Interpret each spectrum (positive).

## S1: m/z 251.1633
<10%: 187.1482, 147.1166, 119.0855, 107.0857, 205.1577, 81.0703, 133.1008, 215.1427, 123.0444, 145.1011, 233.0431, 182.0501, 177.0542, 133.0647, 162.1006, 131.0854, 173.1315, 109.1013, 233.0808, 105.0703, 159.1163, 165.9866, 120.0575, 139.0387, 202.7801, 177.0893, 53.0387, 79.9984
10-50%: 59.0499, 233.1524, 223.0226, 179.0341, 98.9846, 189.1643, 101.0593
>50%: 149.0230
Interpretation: Composition C15H23O3+; not identified further. Some main peaks are unassigned, so the spectrum may be mixed. Eluted at 8.4 min.

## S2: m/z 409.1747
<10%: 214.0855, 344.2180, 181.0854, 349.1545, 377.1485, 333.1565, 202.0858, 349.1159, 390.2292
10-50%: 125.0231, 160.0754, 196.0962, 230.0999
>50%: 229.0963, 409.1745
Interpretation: C23H25N2O5+; most likely C23H24N2O5 as [M+H]+. No structure assigned. Eluted at 8.4 min.
Assigned peaks: m/z 409.1745 C23H25N2O5+ precursor; m/z 377.1485 C22H21N2O4+; m/z 349.1545 C21H21N2O3+; m/z 229.0963 C13H13N2O2+; m/z 214.0855 C13H12NO2+; m/z 196.0962 C10H14NO3+; m/z 181.0854 C10H13O3+; m/z 160.0754 C10H10NO+; m/z 125.0231 C6H5O3+
Chance of each structure for C23H24N2O5 [M+H]+: 0.15 COC(=O)c1c(CCc2c(-c3ccccc3)nc(N(C)C)oc2=O)cccc1OC; 0.85 something else

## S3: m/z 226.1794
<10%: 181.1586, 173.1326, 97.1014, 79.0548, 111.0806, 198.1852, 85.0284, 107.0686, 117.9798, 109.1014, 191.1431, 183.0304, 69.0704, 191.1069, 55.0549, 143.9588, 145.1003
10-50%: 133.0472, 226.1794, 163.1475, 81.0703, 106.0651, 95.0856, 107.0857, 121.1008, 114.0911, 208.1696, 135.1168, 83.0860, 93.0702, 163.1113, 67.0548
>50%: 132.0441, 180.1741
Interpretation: Composition C13H24NO2+; not identified further. Eluted at 8.4 min.
Assigned peaks: m/z 226.1794 C13H24NO2+ precursor; m/z 208.1696 C13H22NO+; m/z 198.1852 C12H24NO+; m/z 191.1431 C13H19O+; m/z 181.1586 C12H21O+; m/z 180.1741 C12H22N+; m/z 173.1326 C13H17+; m/z 163.1475 C12H19+; m/z 163.1113 C11H15O+; m/z 135.1168 C10H15+; m/z 121.1008 C9H13+; m/z 114.0911 C6H12NO+; m/z 111.0806 C7H11O+; m/z 109.1014 C8H13+; m/z 107.0857 C8H11+; m/z 106.0651 C7H8N+; m/z 97.1014 C7H13+; m/z 95.0856 C7H11+; m/z 93.0702 C7H9+; m/z 85.0284 C4H5O2+; m/z 83.0860 C6H11+; m/z 81.0703 C6H9+; m/z 79.0548 C6H7+; m/z 67.0548 C5H7+

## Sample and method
Listed for the study as a whole: Bacteria, Fungi
MS platform: Q Exactive Plus
Study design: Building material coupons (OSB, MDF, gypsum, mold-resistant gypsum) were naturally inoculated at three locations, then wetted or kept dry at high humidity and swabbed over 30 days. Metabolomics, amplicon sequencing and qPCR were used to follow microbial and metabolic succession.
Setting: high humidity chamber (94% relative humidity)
Material: building material coupon swab
Dataset: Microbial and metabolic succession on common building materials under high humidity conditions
Keywords: metabolomics, built environment
Repository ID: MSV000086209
